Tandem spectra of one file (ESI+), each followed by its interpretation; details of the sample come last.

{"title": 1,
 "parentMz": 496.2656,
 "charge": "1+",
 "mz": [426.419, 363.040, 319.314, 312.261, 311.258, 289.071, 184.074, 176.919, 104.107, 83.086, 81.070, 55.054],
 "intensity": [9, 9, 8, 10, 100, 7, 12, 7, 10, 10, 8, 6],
 "ann": ["", "", "", "", "C19H35O3+", "", "C5H15NO4P+", "", "C5H14NO+", "C6H11+", "C6H9+", "C4H7+"]}
-> A weak lead: LPS 16:1, C22H42NO9P, [M+H]+. This scan alone may not settle the call. RT 338 s.

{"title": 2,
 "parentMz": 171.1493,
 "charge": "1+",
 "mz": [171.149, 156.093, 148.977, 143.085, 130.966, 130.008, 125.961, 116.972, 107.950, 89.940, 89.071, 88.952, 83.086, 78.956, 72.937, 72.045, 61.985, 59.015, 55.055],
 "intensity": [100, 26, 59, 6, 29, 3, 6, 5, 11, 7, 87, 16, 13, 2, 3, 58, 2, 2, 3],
 "ann": ["C9H19N2O+ (precursor)", "", "", "", "", "", "", "", "", "", "C3H9N2O+ (C6H10 lost)", "", "C6H11+ (C3H8N2O lost)", "", "", "C3H6NO+ (C6H13N lost)", "", "", ""]}
-> Tentatively 3-Cyclohexyl-1,1-dimethylurea, CN(C)C(=O)NC1CCCCC1 (C9H18N2O, [M+H]+). RT 344 s.
Ranked candidates for C9H18N2O [M+H]+: 58% 3-Cyclohexyl-1,1-dimethylurea, CN(C)C(=O)NC1CCCCC1 | 42% none of these

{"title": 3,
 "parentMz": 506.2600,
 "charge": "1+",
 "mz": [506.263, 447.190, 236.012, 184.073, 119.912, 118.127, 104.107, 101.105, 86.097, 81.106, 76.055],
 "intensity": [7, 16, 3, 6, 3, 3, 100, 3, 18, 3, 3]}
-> Low-mass fragments fit 104.107 C5H14NO+, 86.097 C5H12N+. RT 338 s.

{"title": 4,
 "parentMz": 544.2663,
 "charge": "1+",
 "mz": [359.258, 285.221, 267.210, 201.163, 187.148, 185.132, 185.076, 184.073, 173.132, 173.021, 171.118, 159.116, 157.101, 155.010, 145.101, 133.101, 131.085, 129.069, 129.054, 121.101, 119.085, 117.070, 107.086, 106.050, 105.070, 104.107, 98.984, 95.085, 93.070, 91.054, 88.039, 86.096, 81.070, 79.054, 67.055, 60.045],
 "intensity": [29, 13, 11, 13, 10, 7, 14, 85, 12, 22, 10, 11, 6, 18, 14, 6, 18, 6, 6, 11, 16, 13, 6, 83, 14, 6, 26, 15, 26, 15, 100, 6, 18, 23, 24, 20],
 "ann": ["C23H35O3+", "C20H29O+", "C20H27+", "C15H21+", "C14H19+", "C14H17+", "", "C5H15NO4P+", "C13H17+", "C3H10O6P+", "C13H15+", "C12H15+", "C12H13+", "C3H8O5P+", "C11H13+", "C10H13+", "C10H11+", "C10H9+", "C6H9O3+", "C9H13+", "C9H11+", "C9H9+", "C8H11+", "C3H8NO3+", "C8H9+", "C5H14NO+", "H4O4P+", "C7H11+", "C7H9+", "C7H7+", "C3H6NO2+", "C5H12N+", "C6H9+", "C6H7+", "C5H7+", "C2H6NO+"]}
-> Probably LPS 20:5, C26H42NO9P, as [M+H]+. RT 339 s.

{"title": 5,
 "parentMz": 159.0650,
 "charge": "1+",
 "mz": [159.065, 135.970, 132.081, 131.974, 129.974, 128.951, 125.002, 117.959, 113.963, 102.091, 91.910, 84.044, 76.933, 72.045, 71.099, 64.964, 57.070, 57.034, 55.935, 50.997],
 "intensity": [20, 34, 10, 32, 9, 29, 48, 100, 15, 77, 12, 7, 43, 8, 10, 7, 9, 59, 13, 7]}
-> Ion formula probably C7H11O4+. This scan alone may not settle the call. RT 316 s.

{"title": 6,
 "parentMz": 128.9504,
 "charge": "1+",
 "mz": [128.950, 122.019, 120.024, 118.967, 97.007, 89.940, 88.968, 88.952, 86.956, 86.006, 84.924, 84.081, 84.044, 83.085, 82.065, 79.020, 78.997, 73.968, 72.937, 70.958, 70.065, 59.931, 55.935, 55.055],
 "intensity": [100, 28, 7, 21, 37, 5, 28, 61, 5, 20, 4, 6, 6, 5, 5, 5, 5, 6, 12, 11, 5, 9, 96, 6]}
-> Reads as inorganic or metal-containing ion. RT 319 s.

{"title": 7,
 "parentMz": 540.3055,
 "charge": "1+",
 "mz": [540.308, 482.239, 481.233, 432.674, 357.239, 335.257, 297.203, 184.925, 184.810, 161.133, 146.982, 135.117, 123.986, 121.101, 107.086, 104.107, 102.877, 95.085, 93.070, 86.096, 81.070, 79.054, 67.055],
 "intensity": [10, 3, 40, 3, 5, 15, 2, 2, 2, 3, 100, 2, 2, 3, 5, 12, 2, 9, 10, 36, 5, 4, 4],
 "ann": ["C26H48NNaO7P+ (precursor)", "", "C23H39NaO7P+ (C3H9N lost)", "", "", "C21H35O3+", "", "", "", "", "C2H5NaO4P+", "", "", "", "C8H11+", "C5H14NO+", "", "C7H11+", "C7H9+", "C5H12N+", "C6H9+", "C6H7+", ""]}
-> A weak lead: LPC 18:3, C26H48NO7P, [M+Na]+. RT 340 s.

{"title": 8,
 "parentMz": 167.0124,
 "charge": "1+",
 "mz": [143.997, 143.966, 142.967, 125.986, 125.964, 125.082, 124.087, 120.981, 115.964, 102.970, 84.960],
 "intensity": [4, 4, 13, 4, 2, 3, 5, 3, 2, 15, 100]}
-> Probably not a sample metabolite as such: calcium adduct ion, CaC5H7N2O2+. RT 326 s.

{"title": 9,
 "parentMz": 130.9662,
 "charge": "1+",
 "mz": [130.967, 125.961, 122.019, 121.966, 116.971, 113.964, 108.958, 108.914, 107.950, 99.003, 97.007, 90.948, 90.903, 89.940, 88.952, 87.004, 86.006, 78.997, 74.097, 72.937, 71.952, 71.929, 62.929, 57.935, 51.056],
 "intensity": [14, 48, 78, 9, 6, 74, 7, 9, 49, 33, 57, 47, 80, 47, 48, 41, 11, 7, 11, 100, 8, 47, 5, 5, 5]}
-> Probably not a sample metabolite as such: iron adduct ion, FeC2H5NO2+. RT 315 s.

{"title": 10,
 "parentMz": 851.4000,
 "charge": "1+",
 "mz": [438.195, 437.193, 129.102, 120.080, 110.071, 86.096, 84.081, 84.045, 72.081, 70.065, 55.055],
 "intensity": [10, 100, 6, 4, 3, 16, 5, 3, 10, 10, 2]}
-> Low-mass fragments fit 129.102 C6H13N2O+, 86.096 C5H12N+, 84.081 C5H10N+, 72.081 C4H10N+, 70.065 C4H8N+. RT 334 s.

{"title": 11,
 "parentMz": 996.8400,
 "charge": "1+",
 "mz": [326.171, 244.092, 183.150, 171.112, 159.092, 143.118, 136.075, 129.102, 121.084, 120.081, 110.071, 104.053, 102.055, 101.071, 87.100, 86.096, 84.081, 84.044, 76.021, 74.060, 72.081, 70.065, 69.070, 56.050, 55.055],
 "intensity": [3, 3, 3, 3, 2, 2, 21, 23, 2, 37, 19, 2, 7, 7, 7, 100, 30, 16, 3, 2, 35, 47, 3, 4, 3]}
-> Low-mass fragments fit 136.075 C8H10NO+, 129.102 C6H13N2O+, 120.081 C8H10N+, 110.071 C5H8N3+, 102.055 C4H8NO2+, 101.071 C4H9N2O+, 86.096 C5H12N+, 84.081 C5H10N+, 84.044 C4H6NO+, 72.081 C4H10N+, 70.065 C4H8N+. RT 328 s.

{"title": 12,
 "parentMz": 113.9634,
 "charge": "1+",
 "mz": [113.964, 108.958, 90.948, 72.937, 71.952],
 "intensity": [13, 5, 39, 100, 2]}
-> Probably not a sample metabolite as such: iron adduct ion, FeC2H4NO+. RT 324 s.

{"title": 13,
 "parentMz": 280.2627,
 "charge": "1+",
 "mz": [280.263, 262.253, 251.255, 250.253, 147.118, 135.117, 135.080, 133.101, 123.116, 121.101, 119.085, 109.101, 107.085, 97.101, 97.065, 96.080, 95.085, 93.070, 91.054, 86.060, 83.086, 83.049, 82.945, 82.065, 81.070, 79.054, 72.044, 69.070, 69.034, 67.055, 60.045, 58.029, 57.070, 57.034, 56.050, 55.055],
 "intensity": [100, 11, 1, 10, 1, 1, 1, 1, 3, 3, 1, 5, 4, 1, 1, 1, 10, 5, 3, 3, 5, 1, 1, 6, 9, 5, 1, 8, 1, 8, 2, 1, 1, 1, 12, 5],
 "ann": ["C18H34NO+ (precursor)", "C18H32N+ (H2O lost)", "", "C17H32N+ (CH2O lost)", "C11H15+", "C10H15+", "C9H11O+", "C10H13+", "C9H15+", "C9H13+", "C9H11+", "C8H13+", "C8H11+", "C7H13+", "C6H9O+", "C6H10N+", "C7H11+", "C7H9+", "C7H7+", "C4H8NO+", "C6H11+", "C5H7O+", "", "C5H8N+", "C6H9+", "C6H7+", "C3H6NO+", "C5H9+", "C4H5O+", "C5H7+", "C2H6NO+", "C2H4NO+", "C4H9+", "C3H5O+", "C3H6N+", "C4H7+"]}
-> A weak lead: SPB 18:2;O2, C18H35NO2, [M+H-H2O]+. RT 331 s.

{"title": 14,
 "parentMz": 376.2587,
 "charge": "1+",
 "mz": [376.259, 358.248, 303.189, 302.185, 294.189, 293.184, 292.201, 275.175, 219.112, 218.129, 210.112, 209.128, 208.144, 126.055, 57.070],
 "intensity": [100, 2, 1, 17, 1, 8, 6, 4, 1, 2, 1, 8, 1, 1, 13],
 "ann": ["C21H34N3O3+ (precursor)", "C21H32N3O2+ (H2O lost)", "", "C17H24N3O2+ (C4H10O lost)", "", "", "C16H26N3O2+ (C5H8O lost)", "C16H23N2O2+", "C12H15N2O2+", "C12H16N3O+", "C11H16NO3+", "C11H17N2O2+", "", "C6H8NO2+", "C4H9+"]}
-> Likely CC(C)(C)C(=O)Nc1cc(NC(=O)C(C)(C)C)cc(NC(=O)C(C)(C)C)c1 (C21H33N3O3, [M+H]+). RT 320 s.
Ranked candidates for C21H33N3O3 [M+H]+: 76% CC(C)(C)C(=O)Nc1cc(NC(=O)C(C)(C)C)cc(NC(=O)C(C)(C)C)c1 | 24% none of these

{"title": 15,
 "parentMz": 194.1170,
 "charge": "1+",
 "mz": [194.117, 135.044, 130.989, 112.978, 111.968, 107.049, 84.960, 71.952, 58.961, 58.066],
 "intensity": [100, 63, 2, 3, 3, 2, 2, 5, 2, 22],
 "ann": ["C11H16NO2+ (precursor)", "C8H7O2+ (C3H9N lost)", "", "", "", "", "", "", "", "C3H8N+"]}
-> Tentatively (4-carboxyphenyl)methyl-trimethylazanium, C[N+](C)(C)Cc1ccc(C(=O)O)cc1 (C11H16NO2, [M]+). RT 320 s.
Ranked candidates for C11H16NO2 [M]+: 57% (4-carboxyphenyl)methyl-trimethylazanium, C[N+](C)(C)Cc1ccc(C(=O)O)cc1 | 6% (3-carboxyphenyl)methyl-trimethylazanium, C[N+](C)(C)Cc1cccc(C(=O)O)c1 | 37% none of these

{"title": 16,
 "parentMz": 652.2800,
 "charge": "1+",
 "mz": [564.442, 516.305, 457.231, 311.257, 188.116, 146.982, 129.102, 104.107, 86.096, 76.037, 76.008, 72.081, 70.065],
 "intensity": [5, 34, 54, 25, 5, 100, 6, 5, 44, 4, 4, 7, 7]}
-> Low-mass fragments fit 129.102 C6H13N2O+, 104.107 C5H14NO+, 86.096 C5H12N+, 72.081 C4H10N+, 70.065 C4H8N+. RT 343 s.

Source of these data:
Sample origin: Mus musculus
Mass spectrometer: Q Exactive
Preparation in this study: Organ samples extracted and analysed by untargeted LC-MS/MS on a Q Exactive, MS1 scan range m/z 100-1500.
Sex: female
Material: lung
Dataset: ABX 3D Mouse Plates 22-28
